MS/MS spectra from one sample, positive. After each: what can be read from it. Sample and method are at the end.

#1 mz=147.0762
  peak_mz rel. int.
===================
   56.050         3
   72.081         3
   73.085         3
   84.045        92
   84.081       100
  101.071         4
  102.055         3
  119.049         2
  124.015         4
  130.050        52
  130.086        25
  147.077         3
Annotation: Composition C5H11N2O3+; not identified further. Likely class: Carboxylic acids and derivatives. Estimated probability 1.00. RT = 0.6 min.
Assigned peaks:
- 84.045 = C4H6NO+ loss of CH5NO2
- 101.071 = C4H9N2O+ loss of CH2O2
- 130.050 = C5H8NO3+ loss of NH3
- 147.077 = C5H11N2O3+ (precursor)

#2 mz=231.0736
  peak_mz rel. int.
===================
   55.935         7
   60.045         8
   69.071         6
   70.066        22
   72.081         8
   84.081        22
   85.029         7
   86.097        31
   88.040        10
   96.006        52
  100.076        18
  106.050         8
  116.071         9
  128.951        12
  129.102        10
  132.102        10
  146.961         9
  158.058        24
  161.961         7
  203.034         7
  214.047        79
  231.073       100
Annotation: Tentatively Kynurenine, Nc1ccccc1C(=O)CC(N)C(=O)O (C10H12N2O3, [M+Na]+). Estimated probability 0.67. RT = 0.6 min.
Assigned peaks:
- 60.045 = C2H6NO+
- 69.071 = C5H9+
- 70.066 = C4H8N+
- 72.081 = C4H10N+
- 84.081 = C5H10N+
- 85.029 = C4H5O2+
- 88.040 = C3H6NO2+
- 96.006 = C2H3NNaO2+
- 100.076 = C5H10NO+
- 106.050 = C3H8NO3+
- 116.071 = C5H10NO2+
- 158.058 = C8H9NNaO+ loss of C2H3NO2
- 214.047 = C10H9NNaO3+ loss of NH3
- 231.073 = C10H12N2NaO3+ (precursor)
Structure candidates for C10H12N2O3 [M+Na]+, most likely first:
- Kynurenine, Nc1ccccc1C(=O)CC(N)C(=O)O (67%)
- other (33%)

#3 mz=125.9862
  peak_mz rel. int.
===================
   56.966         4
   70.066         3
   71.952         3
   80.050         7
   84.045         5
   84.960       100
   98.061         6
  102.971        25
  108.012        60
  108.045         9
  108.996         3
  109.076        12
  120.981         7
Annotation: Probably not a sample metabolite as such: calcium adduct ion, CaC3H4NO2+. Estimated probability 0.65. RT = 0.6 min

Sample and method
Species: Golden Syrian hamster
Mass spectrometer: Q Exactive Plus
Health: infected with Leishmania donovani
Method: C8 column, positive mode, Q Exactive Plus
Treatment: no antibiotics
Material: gut
Data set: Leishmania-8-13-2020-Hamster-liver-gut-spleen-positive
